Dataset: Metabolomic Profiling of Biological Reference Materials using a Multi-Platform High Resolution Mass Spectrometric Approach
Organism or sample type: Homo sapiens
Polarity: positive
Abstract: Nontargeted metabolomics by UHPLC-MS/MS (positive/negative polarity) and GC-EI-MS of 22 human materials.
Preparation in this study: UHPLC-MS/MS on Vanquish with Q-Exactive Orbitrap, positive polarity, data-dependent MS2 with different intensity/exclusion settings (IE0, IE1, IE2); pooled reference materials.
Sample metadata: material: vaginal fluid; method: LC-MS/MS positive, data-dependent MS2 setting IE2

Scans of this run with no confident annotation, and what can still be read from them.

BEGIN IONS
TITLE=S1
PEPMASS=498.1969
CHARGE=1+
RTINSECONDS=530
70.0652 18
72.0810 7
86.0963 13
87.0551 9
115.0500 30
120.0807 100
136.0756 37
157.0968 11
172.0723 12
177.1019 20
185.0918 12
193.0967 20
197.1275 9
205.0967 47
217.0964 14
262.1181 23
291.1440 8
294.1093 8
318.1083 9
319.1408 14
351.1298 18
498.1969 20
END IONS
Ion formula probably C24H28N5O7+. Estimated probability 0.59.
Peaks: 70.0652: C4H8N+ | 72.0810: C4H10N+ | 86.0963: C5H12N+ | 87.0551: C3H7N2O+ | 115.0500: C4H7N2O2+ | 120.0807: C8H10N+ | 136.0756: C8H10NO+ | 157.0968: C7H13N2O2+ | 172.0723: C6H10N3O3+ | 177.1019: C10H13N2O+ | 185.0918: C8H13N2O3+ | 193.0967: C10H13N2O2+ | 197.1275: C10H17N2O2+ | 205.0967: C11H13N2O2+ | 217.0964: C12H13N2O2+ | 262.1181: C13H16N3O3+ | 318.1083: C15H16N3O5+ loss of C9H12N2O2 | 351.1298: C15H19N4O6+ loss of C9H9NO | 498.1969: C24H28N5O7+ precursor

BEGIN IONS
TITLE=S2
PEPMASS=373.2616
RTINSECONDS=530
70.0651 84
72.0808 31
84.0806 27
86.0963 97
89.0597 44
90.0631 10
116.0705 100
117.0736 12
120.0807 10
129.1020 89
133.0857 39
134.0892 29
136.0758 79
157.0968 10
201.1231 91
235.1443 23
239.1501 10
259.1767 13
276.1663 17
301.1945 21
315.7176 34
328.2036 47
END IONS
Ion formula probably C16H38NO8+. What was isolated is the M+1 isotope of that ion. Estimated probability 0.65.

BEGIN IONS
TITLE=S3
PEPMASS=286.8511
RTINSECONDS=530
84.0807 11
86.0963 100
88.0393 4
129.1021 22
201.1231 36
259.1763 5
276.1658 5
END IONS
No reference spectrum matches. No confident formula. Small ions: 86.0963 C5H12N+, 84.0807 C5H10N+.

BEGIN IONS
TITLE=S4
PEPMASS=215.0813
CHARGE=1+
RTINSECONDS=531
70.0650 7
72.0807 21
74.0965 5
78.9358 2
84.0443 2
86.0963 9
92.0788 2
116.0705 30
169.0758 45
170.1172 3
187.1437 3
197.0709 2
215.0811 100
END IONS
Likely formula C12H10N2O2 ([M+H]+, ion C12H11N2O2+).

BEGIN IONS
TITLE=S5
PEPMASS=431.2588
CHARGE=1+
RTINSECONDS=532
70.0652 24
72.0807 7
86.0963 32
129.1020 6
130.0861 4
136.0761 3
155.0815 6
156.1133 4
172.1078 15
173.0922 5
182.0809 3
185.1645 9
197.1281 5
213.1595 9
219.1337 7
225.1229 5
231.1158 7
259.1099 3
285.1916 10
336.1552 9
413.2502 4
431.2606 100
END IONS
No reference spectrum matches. Candidate ion formulas, none certain: C18H35N6O6+ (91% of fragment height). Small ions: 173.0922 C7H13N2O3+, 172.1078 C7H14N3O2+, 156.1133 C7H14N3O+, 155.0815 C7H11N2O2+, 136.0761 C8H10NO+, 130.0861 C6H12NO2+, 129.1020 C6H13N2O+, 86.0963 C5H12N+, 72.0807 C4H10N+, 70.0652 C4H8N+.

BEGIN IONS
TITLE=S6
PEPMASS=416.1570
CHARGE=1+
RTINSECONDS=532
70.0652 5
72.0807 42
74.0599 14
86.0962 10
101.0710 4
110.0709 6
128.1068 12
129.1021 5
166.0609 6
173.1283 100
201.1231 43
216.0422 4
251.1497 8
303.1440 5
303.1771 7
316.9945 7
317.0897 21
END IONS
Likely formula C18H26ClN3O6 ([M+H]+, ion C18H27ClN3O6+). Estimated probability 0.82.
Structure candidates for C18H26ClN3O6 [M+H]+, most likely first: CC(C)C(NC(=O)C(N)C(C)O)C(=O)NC(Cc1ccc(O)c(Cl)c1)C(=O)O (in silico), p=0.08 | CCC(C)C(NC(=O)C(N)CO)C(=O)NC(Cc1ccc(O)c(Cl)c1)C(=O)O (in silico), p=0.05 | CC(C)CC(NC(=O)C(N)CO)C(=O)NC(Cc1ccc(O)c(Cl)c1)C(=O)O (in silico), p=0.04 | not listed, p=0.83
Peaks: 70.0652: C4H8N+ | 72.0807: C4H10N+ | 74.0599: C3H8NO+ | 86.0962: C5H12N+ | 101.0710: C4H9N2O+ | 110.0709: C5H8N3+ | 128.1068: C7H14NO+ | 129.1021: C6H13N2O+ | 166.0609: C7H8N3O2+ | 173.1283: C8H17N2O2+ | 201.1231: C9H17N2O3+ | 216.0422: C9H11ClNO3+ | 317.0897: C13H18ClN2O5+ loss of C5H9NO

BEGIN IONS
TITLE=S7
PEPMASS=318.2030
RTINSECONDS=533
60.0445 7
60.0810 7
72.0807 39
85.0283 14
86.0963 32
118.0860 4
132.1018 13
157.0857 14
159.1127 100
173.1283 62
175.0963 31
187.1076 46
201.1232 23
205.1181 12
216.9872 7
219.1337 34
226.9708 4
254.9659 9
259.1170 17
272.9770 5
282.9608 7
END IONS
[M+H]+ of C14H27N3O5; a weak lead is Ser-Val-Leu, CC(C)CC(NC(=O)C(NC(=O)C(N)CO)C(C)C)C(=O)O or something close to it. Class: Carboxylic acids and derivatives. Estimated probability 0.51.
Structure candidates for C14H27N3O5 [M+H]+, most likely first: Ser-Val-Ile, CCC(C)C(NC(=O)C(NC(=O)C(N)CO)C(C)C)C(=O)O, p=0.20 | Ser-Val-Leu, CC(C)CC(NC(=O)C(NC(=O)C(N)CO)C(C)C)C(=O)O, p=0.15 | Ser-Leu-Val, CC(C)CC(NC(=O)C(N)CO)C(=O)NC(C(=O)O)C(C)C, p=0.07 | not listed, p=0.58
Peaks: 60.0445: C2H6NO+ | 60.0810: C3H10N+ | 72.0807: C4H10N+ | 85.0283: C4H5O2+ | 86.0963: C5H12N+ | 118.0860: C5H12NO2+ | 132.1018: C6H14NO2+ loss of C8H14N2O3 | 157.0857: C8H13O3+ loss of C6H15N3O2 | 159.1127: C7H15N2O2+ loss of C7H13NO3 | 173.1283: C8H17N2O2+ loss of C6H11NO3 | 175.0963: C8H15O4+ loss of C6H13N3O | 187.1076: C8H15N2O3+ loss of C6H13NO2 | 201.1232: C9H17N2O3+ loss of C5H11NO2 | 205.1181: C8H17N2O4+ loss of C6H11NO | 219.1337: C9H19N2O4+ loss of C5H9NO

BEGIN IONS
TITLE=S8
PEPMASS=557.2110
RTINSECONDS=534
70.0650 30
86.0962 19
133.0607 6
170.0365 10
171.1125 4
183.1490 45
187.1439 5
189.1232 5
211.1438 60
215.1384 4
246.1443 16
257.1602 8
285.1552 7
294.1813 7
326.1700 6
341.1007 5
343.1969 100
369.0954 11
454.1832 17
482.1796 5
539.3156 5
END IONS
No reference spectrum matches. No confident formula. Small ions: 86.0962 C5H12N+, 70.0650 C4H8N+.

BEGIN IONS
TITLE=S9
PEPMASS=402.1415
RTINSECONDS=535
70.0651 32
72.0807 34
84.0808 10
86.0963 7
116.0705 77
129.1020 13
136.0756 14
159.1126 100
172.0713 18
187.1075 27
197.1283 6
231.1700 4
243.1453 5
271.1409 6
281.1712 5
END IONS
Likely formula C17H24ClN3O6 ([M+H]+, ion C17H25ClN3O6+). Estimated probability 0.71.
Structure candidates for C17H24ClN3O6 [M+H]+, most likely first: CC(C)C(NC(=O)C(N)CO)C(=O)NC(Cc1ccc(O)c(Cl)c1)C(=O)O (in silico), p=0.06 | CC(C)C(N)C(=O)NC(CO)C(=O)NC(Cc1ccc(O)c(Cl)c1)C(=O)O (in silico), p=0.04 | not listed, p=0.90
Peaks: 70.0651: C4H8N+ | 72.0807: C4H10N+ | 84.0808: C5H10N+ | 86.0963: C5H12N+ | 116.0705: C5H10NO2+ | 129.1020: C6H13N2O+ | 136.0756: C8H10NO+ | 159.1126: C7H15N2O2+ | 172.0713: C6H10N3O3+ | 187.1075: C8H15N2O3+ | 197.1283: C10H17N2O2+ | 231.1700: C11H23N2O3+ loss of C6H2ClNO3

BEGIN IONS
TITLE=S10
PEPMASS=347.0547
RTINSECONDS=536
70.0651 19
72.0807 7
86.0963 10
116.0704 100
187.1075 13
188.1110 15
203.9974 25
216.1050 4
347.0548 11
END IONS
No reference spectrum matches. Candidate ion formulas, none certain: C14H17Cl2N2O4+ (74% of fragment height). Small ions: 116.0704 C5H10NO2+, 86.0963 C5H12N+, 72.0807 C4H10N+, 70.0651 C4H8N+.

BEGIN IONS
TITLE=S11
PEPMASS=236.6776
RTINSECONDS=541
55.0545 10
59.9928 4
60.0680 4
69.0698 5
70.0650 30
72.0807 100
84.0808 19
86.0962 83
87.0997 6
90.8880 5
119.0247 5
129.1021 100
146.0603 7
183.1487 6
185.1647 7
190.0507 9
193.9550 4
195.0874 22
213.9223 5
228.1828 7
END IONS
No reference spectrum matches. No confident formula.

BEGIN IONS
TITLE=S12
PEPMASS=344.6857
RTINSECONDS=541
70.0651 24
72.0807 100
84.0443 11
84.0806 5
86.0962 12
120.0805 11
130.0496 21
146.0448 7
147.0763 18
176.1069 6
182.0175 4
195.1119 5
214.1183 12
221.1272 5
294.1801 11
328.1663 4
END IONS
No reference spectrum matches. No confident formula. Small ions: 130.0496 C5H8NO3+, 120.0805 C8H10N+, 86.0962 C5H12N+, 84.0443 C4H6NO+, 72.0807 C4H10N+, 70.0651 C4H8N+.

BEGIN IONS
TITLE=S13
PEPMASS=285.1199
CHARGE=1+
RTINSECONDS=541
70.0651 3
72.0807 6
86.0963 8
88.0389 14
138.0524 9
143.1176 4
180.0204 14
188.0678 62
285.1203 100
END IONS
Ion formula probably C14H18N2NaO3+. Another ion of the same compound would help confirm this. Estimated probability 0.65.
Peaks: 70.0651: C4H8N+ | 72.0807: C4H10N+ | 86.0963: C5H12N+ loss of C9H6NNaO3 | 88.0389: C3H6NO2+ loss of C11H12NNaO | 138.0524: C5H9NNaO2+ loss of C9H9NO | 143.1176: C7H15N2O+ loss of C7H3NaO2 | 188.0678: C9H11NNaO2+ loss of C5H7NO | 285.1203: C14H18N2NaO3+ precursor

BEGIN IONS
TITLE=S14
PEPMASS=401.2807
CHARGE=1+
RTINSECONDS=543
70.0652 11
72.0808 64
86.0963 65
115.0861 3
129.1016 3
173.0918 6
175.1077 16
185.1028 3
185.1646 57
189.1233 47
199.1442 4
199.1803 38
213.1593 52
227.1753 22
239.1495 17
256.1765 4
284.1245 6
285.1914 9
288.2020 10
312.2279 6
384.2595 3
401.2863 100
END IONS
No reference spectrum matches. No confident formula. Small ions: 173.0918 C7H13N2O3+, 86.0963 C5H12N+, 72.0808 C4H10N+, 70.0652 C4H8N+.

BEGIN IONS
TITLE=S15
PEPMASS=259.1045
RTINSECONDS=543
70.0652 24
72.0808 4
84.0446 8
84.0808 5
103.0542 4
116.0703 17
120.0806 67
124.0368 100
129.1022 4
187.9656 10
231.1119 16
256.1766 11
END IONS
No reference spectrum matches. No confident formula. Small ions: 120.0806 C8H10N+, 116.0703 C5H10NO2+, 84.0446 C4H6NO+, 70.0652 C4H8N+.

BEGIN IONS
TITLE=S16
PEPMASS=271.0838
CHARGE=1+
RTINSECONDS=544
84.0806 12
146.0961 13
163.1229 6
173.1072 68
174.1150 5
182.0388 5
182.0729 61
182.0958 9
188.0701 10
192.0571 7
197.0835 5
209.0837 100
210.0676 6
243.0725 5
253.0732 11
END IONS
Ion formula probably C12H16ClN2O3+. Estimated probability 0.77.
Peaks: 84.0806: C5H10N+ loss of C7H6ClNO3 | 146.0961: C10H12N+ loss of C2H4ClNO3 | 163.1229: C10H15N2+ loss of C2HClO3 | 173.1072: C11H13N2+ loss of CH3ClO3 | 182.0729: C10H13ClN+ loss of C2H3NO3 | 188.0701: C11H10NO2+ loss of CH6ClNO | 192.0571: C11H11ClN+ loss of CH5NO3 | 197.0835: C10H14ClN2+ loss of C2H2O3 | 209.0837: C11H14ClN2+ loss of CH2O3 | 210.0676: C11H13ClNO+ loss of CH3NO2 | 253.0732: C12H14ClN2O2+ loss of H2O

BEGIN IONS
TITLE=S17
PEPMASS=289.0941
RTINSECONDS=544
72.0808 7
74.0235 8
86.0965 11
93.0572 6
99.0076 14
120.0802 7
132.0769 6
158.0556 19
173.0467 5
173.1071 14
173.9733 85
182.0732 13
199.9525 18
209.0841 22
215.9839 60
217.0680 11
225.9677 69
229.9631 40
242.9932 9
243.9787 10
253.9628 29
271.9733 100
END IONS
Ion formula probably C12H18ClN2O4+. Another ion of the same compound would help confirm this.

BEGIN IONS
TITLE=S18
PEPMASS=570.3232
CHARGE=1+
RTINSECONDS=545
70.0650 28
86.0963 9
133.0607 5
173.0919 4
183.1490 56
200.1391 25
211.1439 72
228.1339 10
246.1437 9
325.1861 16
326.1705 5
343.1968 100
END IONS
[M+H]+ of C25H43N7O8; a weak lead is CCC(C)C(NC(=O)C1CCCN1C(=O)C(CC(C)C)NC(=O)C(N)CC(N)=O)C(=O)NC(CC(N)=O)C(=O)O or something close to it. Estimated probability 0.50.
Peaks: 70.0650: C4H8N+ | 86.0963: C5H12N+ | 133.0607: C4H9N2O3+ | 173.0919: C7H13N2O3+ | 183.1490: C10H19N2O+ | 200.1391: C9H18N3O2+ | 211.1439: C11H19N2O2+ | 228.1339: C10H18N3O3+ | 246.1437: C10H20N3O4+ | 326.1705: C15H24N3O5+ | 343.1968: C15H27N4O5+

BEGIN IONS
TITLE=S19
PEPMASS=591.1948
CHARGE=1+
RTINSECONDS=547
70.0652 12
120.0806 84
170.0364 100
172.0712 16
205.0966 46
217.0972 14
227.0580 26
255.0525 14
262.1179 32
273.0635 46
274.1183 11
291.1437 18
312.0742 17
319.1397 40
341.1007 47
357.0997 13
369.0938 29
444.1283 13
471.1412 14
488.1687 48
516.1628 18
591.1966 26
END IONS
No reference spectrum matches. No confident formula. Losses from the precursor: C2H5NO2 to 516.1628. Small ions: 172.0712 C6H10N3O3+, 120.0806 C8H10N+, 70.0652 C4H8N+.

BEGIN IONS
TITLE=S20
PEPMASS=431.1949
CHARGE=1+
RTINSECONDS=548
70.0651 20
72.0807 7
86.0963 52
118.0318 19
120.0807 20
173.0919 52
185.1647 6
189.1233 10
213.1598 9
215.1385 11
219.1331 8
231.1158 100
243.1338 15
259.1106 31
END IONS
Ion formula probably C18H31N4O6S+. Estimated probability 0.65.
Peaks: 70.0651: C4H8N+ | 72.0807: C4H10N+ | 86.0963: C5H12N+ | 118.0318: C4H8NOS+ | 120.0807: C8H10N+ | 173.0919: C7H13N2O3+ | 185.1647: C10H21N2O+ | 189.1233: C8H17N2O3+ | 213.1598: C11H21N2O2+ | 215.1385: C10H19N2O3+ | 219.1331: C9H19N2O4+ | 243.1338: C11H19N2O4+ loss of C7H12N2O2S | 259.1106: C11H19N2O3S+ loss of C7H12N2O3

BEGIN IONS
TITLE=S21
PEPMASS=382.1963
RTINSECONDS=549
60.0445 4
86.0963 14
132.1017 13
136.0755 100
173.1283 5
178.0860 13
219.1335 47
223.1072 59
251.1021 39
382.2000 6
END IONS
Likely formula C18H27N3O6 ([M+H]+, ion C18H28N3O6+). Class: Polypeptides. Estimated probability 0.98.
Structure candidates for C18H27N3O6 [M+H]+, most likely first: Tyr-Ser-Leu, CC(C)CC(NC(=O)C(CO)NC(=O)C(N)Cc1ccc(O)cc1)C(=O)O, p=0.30 | Tyr-Ser-Ile, CCC(C)C(NC(=O)C(CO)NC(=O)C(N)Cc1ccc(O)cc1)C(=O)O, p=0.03 | not listed, p=0.67
Peaks: 60.0445: C2H6NO+ | 86.0963: C5H12N+ | 132.1017: C6H14NO2+ | 136.0755: C8H10NO+ | 173.1283: C8H17N2O2+ | 178.0860: C10H12NO2+ | 219.1335: C9H19N2O4+ loss of C9H9NO2 | 223.1072: C11H15N2O3+ loss of C7H13NO3 | 251.1021: C12H15N2O4+ loss of C6H13NO2 | 382.2000: C18H28N3O6+ precursor

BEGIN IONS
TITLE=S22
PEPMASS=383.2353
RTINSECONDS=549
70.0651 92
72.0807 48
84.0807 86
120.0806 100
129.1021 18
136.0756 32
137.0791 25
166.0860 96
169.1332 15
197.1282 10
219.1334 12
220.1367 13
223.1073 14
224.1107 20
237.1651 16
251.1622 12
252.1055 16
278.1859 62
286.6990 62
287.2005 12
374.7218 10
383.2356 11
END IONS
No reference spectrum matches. Candidate ion formulas, none certain: C20H35N2O3S+ (72% of fragment height). Small ions: 169.1332 C9H17N2O+, 136.0756 C8H10NO+, 129.1021 C6H13N2O+, 120.0806 C8H10N+, 84.0807 C5H10N+, 72.0807 C4H10N+, 70.0651 C4H8N+.
